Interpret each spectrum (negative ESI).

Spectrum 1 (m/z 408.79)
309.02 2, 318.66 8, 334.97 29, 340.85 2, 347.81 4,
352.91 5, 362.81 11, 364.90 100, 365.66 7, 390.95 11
Likely inorganic or metal-containing ion. RT = 5.2 min CE 35.

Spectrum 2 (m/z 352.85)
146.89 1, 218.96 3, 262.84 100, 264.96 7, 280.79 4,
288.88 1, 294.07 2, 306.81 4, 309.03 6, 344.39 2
Likely inorganic or metal-containing ion. RT = 5.2 min CE 35.

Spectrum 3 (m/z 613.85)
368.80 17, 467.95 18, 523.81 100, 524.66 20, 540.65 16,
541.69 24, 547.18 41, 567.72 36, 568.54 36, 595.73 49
Likely inorganic or metal-containing ion. The spectrum may be mixed. RT = 5.2 min CE 35.

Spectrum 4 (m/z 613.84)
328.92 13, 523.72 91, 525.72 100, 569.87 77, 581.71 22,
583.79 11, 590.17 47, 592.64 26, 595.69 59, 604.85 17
Likely inorganic or metal-containing ion. The spectrum may be mixed. RT = 5.3 min CE 35.

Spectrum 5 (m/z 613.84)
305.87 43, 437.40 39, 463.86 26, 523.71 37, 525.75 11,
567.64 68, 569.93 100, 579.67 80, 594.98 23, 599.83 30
Likely inorganic or metal-containing ion. The spectrum may be mixed. RT = 5.5 min CE 35.

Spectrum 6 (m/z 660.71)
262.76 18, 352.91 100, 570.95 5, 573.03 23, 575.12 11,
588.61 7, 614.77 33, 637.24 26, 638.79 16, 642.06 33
Likely inorganic or metal-containing ion. RT = 5.6 min CE 35.

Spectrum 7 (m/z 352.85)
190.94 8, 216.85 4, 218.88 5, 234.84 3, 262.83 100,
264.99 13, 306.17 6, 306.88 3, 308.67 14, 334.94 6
Likely inorganic or metal-containing ion. RT = 5.6 min CE 35.

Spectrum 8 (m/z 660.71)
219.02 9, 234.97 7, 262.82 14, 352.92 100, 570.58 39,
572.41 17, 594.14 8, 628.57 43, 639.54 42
Likely inorganic or metal-containing ion. RT = 5.7 min CE 35.

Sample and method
Listed for the study as a whole: food metagenome, blank sample
Instrument: LTQ-FT (Thermo Fisher Scientific)
Run details: food: Tofu; organism: food metagenome
Study: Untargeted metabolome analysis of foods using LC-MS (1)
